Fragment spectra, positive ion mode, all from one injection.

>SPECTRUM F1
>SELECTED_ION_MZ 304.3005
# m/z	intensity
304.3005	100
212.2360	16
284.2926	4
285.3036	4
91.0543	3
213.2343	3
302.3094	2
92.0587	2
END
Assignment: Composition C21H38N+; not identified further. This scan alone may not settle the call. Elutes at 405 s.

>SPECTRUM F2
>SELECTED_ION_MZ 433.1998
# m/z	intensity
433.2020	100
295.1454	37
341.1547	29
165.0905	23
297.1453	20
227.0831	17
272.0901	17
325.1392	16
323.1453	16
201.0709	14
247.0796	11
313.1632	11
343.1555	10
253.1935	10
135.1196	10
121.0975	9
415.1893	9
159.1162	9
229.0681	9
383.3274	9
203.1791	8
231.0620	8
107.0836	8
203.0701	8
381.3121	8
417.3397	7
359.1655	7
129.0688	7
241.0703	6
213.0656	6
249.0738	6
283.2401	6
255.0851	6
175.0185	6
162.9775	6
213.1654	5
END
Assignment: Mass differences fit H2O to 415.1893. By mass alone: 159.1162 C12H15+. Elutes at 361 s.

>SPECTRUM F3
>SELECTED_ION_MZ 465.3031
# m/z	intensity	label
367.3358	100	C27H43+ (H2O4S lost)
133.1017	64	C10H13+
465.3033	50	precursor
145.1020	49	C11H13+
368.3395	26
159.1172	25	C12H15+
109.1015	20	C8H13+
147.1193	20
187.1493	19	C14H19+
241.1928	14
149.1322	13	C11H17+
134.1068	12
173.1328	12	C13H17+
233.2276	12	C17H29+
231.0690	11	C10H15O4S+
186.1348	9
135.1166	9	C10H15+
161.1324	9	C12H17+
215.1804	9	C16H23+
105.0707	9	C8H9+
160.1178	8
297.2521	8
119.0857	8	C9H11+
121.1017	7	C9H13+
199.1479	7	C15H19+
157.1008	7	C12H13+
285.1179	7
269.2246	6
175.1505	6
193.1918	6
201.1626	6
298.2602	6
234.2360	6
131.0860	6	C10H11+
369.3428	6
353.1740	6
END
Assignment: Tentative composition C27H45O4S+. This scan alone may not settle the call. Elutes at 423 s.
Candidates, with the chance of each: Vitamin D3 sulfoconjugate, C=C1CCC(OS(=O)(=O)O)CC1=CC=C1CCCC2(C)C1CCC2C(C)CCCC(C)C as [M+H]+ (6%); CC(C)CCCC(C)C1CCC2C3CC=C4CCCC5(OS(=O)(=O)O5)C4(C)C3CCC12C as [M+H]+ (4%); CC(C)CCCC(C)C1CCC2C3C(O)C=C4CC(OS(=O)(=O)O)CCC4(C)C3CCC12C as [M+H-H2O]+ (4%); cholesta-5,7-dien-3beta-ol 3-sulfate, CC(C)CCCC(C)C1CCC2C3=CC=C4CC(OS(=O)(=O)O)CCC4(C)C3CCC21C as [M+H]+ (4%); not listed (82%)

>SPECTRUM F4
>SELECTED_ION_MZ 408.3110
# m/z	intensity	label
355.2627	100	C24H35O2+ (2 H2O + NH3 lost)
373.2734	72	C24H37O3+ (H2O + NH3 lost)
337.2516	32	C24H33O+ (H9NO3 lost)
356.2666	31
159.1171	25	C12H15+
374.2756	24
157.1018	17	C12H13+
213.1642	16	C16H21+
147.1154	12
133.1030	12
135.1154	12
338.2542	10
243.1752	10
163.1122	9	C11H15O+
121.1002	8
109.1003	7	C8H13+
131.0866	7	C10H11+
357.2725	7
165.1295	7
214.1671	7
251.1788	7
149.1391	7
319.2379	7
227.1764	6
161.1313	6
135.0779	6
279.2035	6
229.1578	6
267.2118	6
375.2823	6
401.2581	6
255.1738	5
215.1778	5
171.1185	5
297.2206	5	C21H29O+
197.1319	4	C15H17+
END
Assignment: Tentatively 7alpha-hydroxy-3-oxo-5beta-cholan-24-oate, CC(CCC(=O)O)C1CCC2C3C(O)CC4CC(=O)CCC4(C)C3CCC12C or a related isomer (C24H38O4, [M+NH4]+). Elutes at 368 s.
Candidates for C24H38O4 [M+NH4]+, with the chance of each: 7alpha-hydroxy-3-oxo-5beta-cholan-24-oate, CC(CCC(=O)O)C1CCC2C3C(O)CC4CC(=O)CCC4(C)C3CCC12C (39%); 12alpha-hydroxy-3-oxo-5beta-cholan-24-oate, CC(CCC(=O)O)C1CCC2C3CCC4CC(=O)CCC4(C)C3CC(O)C12C (24%); 3beta-Hydroxy-11-oxo-5beta-cholan-24-oic Acid, CC(CCC(=O)O)C1CCC2C3CCC4CC(O)CCC4(C)C3C(=O)CC12C (6%); CC(CCC(=O)O)C1CCC2C3CC(=O)C4CC(O)CCC4(C)C3CCC12C (5%); not listed (26%)

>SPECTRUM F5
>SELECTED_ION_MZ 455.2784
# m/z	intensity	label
155.0099	100	C3H8O5P+
313.2734	48	C19H37O3+
229.0486	38
455.2788	35	precursor
98.9840	27	H4O4P+
314.2784	22
173.0222	21
381.2403	14	C18H38O6P+ (C3H6O2 lost)
283.2608	9
207.2115	9	C15H27+
123.1187	6
230.0547	5
282.2801	5
125.1314	3
301.2730	3
165.0917	3
END
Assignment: A weak lead: LPG O-15:1, C21H43O8P, [M+H]+. Elutes at 397 s.

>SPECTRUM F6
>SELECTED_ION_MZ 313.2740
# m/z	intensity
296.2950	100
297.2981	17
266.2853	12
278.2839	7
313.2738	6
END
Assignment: Tentative composition C19H37O3+. May be an in-source fragment. Some main peaks are unassigned, so the spectrum may be mixed. Elutes at 395 s.

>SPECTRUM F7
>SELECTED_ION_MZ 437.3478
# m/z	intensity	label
299.2581	100	C18H35O3+
437.3490	47	precursor
422.2663	18
175.1203	18
379.2236	15
155.0105	14
205.1944	13	C15H25+
268.2653	12	C17H34NO+
261.1840	10	C17H25O2+
247.1711	10
121.1022	9	C9H13+
173.0299	8
123.1158	8
206.2005	7
91.0578	7
235.1642	7
189.1622	7
147.1211	7
175.1493	6
149.1311	6
191.1825	6
243.2094	6
203.1802	6	C15H23+
399.3259	6
215.1850	5
300.2575	5
165.0903	4	C10H13O2+
107.0854	4	C8H11+
225.2245	4
379.2914	4
217.1917	4
END
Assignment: Tentative composition C24H45N4O3+. This scan alone may not settle the call. Elutes at 373 s.

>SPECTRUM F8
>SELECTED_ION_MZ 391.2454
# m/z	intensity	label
391.2443	100	precursor
149.0232	20	C8H5O3+
319.2338	5
END
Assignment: Tentative composition C21H36NaO5+. This scan alone may not settle the call. Elutes at 377 s.

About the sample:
Organism: Homo sapiens
MS platform: maXis
Study design: Fecal samples from people with cystic fibrosis were profiled by LC-MS for GNPS analysis.
Clinical group: cystic fibrosis
Material: feces
Data set: CF Fecal study
Accession: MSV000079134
